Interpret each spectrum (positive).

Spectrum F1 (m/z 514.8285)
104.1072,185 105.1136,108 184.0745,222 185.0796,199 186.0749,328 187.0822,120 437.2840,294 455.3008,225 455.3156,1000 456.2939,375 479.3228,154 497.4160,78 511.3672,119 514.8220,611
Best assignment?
By mass alone: 105.1136 C3H13N4+, 104.1072 C5H14NO+. No confident formula. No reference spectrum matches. Observed at 2.0 min.

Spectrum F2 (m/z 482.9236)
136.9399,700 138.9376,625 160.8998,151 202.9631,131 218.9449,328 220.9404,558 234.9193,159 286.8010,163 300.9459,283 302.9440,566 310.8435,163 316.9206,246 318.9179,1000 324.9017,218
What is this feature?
Reads as inorganic or metal-containing ion. Confidence 0.80. Observed at 0.4 min.

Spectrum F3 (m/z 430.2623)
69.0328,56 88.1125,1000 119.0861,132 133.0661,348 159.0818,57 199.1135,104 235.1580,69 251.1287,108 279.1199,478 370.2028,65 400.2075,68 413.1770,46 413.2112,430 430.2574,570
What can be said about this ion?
By mass alone: 119.0861 C9H11+, 88.1125 C5H14N+. No confident formula. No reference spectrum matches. Observed at 1.0 min.

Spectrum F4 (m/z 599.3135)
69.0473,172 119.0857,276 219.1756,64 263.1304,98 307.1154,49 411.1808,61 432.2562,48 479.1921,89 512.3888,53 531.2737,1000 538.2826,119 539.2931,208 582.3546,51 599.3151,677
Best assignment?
Mass differences fit C2H4O2 to 539.2931. By mass alone: 119.0857 C9H11+. No confident formula. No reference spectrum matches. Observed at 2.8 min.

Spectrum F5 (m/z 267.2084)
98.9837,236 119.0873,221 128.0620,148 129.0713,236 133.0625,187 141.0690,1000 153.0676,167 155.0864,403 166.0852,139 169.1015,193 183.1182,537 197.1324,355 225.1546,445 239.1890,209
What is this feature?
No confident formula. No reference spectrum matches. Observed at 0.8 min.

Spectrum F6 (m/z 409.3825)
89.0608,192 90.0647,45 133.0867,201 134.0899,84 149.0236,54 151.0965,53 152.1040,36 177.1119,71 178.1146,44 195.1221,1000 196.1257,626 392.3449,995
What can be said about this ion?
By mass alone: 133.0867 C6H13O3+, 89.0608 C4H9O2+. No confident formula. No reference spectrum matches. Observed at 2.7 min.

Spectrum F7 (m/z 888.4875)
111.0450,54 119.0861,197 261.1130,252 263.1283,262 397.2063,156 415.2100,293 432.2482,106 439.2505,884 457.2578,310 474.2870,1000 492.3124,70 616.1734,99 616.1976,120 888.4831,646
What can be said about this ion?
By mass alone: 119.0861 C9H11+, 111.0450 C6H7O2+. No confident formula. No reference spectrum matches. Observed at 1.0 min.

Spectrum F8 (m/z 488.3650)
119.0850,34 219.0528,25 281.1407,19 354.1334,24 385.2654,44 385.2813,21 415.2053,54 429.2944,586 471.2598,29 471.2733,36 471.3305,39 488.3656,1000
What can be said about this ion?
Mass differences fit C3H9N to 429.2944. By mass alone: 119.0850 C9H11+. No confident formula. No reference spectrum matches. Observed at 1.9 min.

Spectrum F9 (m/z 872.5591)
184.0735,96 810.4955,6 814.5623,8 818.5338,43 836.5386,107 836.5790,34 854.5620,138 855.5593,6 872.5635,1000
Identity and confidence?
Ion formula probably C46H83NO12P+. Observed at 3.0 min.

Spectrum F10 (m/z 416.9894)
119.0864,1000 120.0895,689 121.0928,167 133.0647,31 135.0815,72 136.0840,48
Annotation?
By mass alone: 135.0815 C9H11O+, 119.0864 C9H11+. No confident formula. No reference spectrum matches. Observed at 0.7 min.

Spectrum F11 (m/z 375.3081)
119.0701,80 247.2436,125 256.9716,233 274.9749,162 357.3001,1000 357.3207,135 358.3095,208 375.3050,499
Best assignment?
Mass differences fit H2O to 357.3001. Ranked ion formulas (unconfirmed): C21H43O5+, score 0.82. The first would be C21H42O5 as [M+H]+. Assuming C21H43O5+: peaks explained: 357.3001 C21H41O4+, 247.2436 C18H31+, 119.0701 C5H11O3+. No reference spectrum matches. Observed at 2.6 min.

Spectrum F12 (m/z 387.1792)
105.0708,1000 [C8H9+] 119.0489,37 121.0652,72 [C8H9O+] 160.9024,48 267.1232,45 [C14H19O5+ (C8H8O lost)] 281.1040,51 [C14H17O6+ (C8H10 lost)] 334.1909,37 352.2083,39 387.1810,992 [C22H27O6+ precursor]
Which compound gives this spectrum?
[M+H]+ of C22H26O6; best candidate, uncertain: Cc1ccc(C2OC3COC(c4ccc(C)cc4)OC3C(C(O)CO)O2)cc1. Confidence 0.55. Observed at 0.5 min.
Structure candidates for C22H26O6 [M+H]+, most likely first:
- Cc1ccc(C2OC3COC(c4ccc(C)cc4)OC3C(C(O)CO)O2)cc1, p=55%
- Cc1ccccc1C1(C)OC2COC(c3ccccc3)OC2C(C(O)CO)O1, p=4%
- Cc1ccc(C2OCC(C3OC(c4ccc(C)cc4)OC3C(O)CO)O2)cc1, p=4%
- Cc1cccc(C2OC3COC(c4cccc(C)c4)OC3C(C(O)CO)O2)c1, p=3%
- not listed, p=34%

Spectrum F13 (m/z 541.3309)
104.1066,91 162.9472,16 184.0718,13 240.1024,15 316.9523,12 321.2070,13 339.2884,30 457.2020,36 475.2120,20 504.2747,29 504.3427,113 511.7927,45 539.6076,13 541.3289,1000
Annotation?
By mass alone: 104.1066 C5H14NO+. No confident formula. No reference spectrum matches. Observed at 1.8 min.

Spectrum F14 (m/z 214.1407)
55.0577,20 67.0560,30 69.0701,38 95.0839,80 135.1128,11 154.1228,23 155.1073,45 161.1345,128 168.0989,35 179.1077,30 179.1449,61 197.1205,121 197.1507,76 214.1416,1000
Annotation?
Mass differences fit C2H6O to 168.0989. By mass alone: 135.1128 C5H15N2O2+. No confident formula. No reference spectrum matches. Observed at 0.5 min.

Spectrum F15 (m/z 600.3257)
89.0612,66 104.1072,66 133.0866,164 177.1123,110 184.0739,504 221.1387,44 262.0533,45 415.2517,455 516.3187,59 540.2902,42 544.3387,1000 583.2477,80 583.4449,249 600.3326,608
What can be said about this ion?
By mass alone: 133.0866 C6H13O3+, 104.1072 C5H14NO+. No confident formula. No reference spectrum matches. Observed at 1.8 min.

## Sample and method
Sample origin: Rattus norvegicus
Treatment: caloric restriction 40%
Genotype: low capacity runner
Method: reversed phase LC-QTOF
Feeding state: Fed
Time: 52 weeks of diet
Material: plasma
Data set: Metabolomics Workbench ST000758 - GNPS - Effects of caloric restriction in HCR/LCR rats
Keywords: Metabolomics Workbench, ST000758, MS analysis
